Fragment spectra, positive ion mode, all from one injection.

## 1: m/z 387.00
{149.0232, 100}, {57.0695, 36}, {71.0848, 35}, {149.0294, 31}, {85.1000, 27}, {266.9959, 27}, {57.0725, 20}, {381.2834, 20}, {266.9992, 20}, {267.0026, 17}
Low-mass fragments fit 149.0232 C8H5O3+, 57.0695 C4H9+. It comes off at 17.3 min.

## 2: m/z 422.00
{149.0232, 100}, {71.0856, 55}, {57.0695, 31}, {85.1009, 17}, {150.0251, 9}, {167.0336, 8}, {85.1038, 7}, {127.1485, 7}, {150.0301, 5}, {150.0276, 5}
Low-mass fragments fit 150.0301 C6H4N3O2+, 149.0232 C8H5O3+, 127.1485 C9H19+, 85.1009 C6H13+, 71.0856 C5H11+, 57.0695 C4H9+. It comes off at 17.3 min.

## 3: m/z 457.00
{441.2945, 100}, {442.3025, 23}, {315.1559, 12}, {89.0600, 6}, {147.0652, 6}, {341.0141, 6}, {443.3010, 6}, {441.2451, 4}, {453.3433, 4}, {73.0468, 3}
Low-mass fragments fit 147.0652 C6H11O4+, 89.0600 C4H9O2+. It comes off at 17.3 min.

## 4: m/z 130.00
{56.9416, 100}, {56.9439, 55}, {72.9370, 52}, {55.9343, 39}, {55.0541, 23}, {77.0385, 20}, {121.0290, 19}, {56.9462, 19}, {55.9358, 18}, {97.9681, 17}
No confident match or formula. It comes off at 17.3 min.

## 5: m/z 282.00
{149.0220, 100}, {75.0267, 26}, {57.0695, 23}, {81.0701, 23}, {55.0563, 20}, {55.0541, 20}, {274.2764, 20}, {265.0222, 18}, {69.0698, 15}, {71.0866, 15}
Low-mass fragments fit 81.0701 C6H9+, 69.0698 C5H9+, 57.0695 C4H9+, 55.0541 C4H7+. It comes off at 17.3 min.

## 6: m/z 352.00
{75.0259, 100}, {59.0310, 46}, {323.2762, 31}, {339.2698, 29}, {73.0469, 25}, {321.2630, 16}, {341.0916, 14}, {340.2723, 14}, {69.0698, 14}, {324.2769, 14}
Low-mass fragments fit 69.0698 C5H9+. It comes off at 17.3 min.

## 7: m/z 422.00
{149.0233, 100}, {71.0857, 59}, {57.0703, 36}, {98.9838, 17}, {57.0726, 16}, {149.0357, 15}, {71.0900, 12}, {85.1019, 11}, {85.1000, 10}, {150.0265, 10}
Low-mass fragments fit 71.0857 C5H11+, 57.0703 C4H9+. It comes off at 17.3 min.

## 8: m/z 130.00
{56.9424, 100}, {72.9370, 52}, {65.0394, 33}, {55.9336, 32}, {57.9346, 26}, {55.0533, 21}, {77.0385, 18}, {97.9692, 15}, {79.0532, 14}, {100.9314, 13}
No annotation. It comes off at 17.3 min.

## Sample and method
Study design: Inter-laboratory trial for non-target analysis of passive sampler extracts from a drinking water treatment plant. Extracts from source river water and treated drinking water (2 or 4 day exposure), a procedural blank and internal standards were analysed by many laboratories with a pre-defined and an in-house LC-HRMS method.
Run type: blank
Method: in-house method, reversed-phase LC-HRMS
Repository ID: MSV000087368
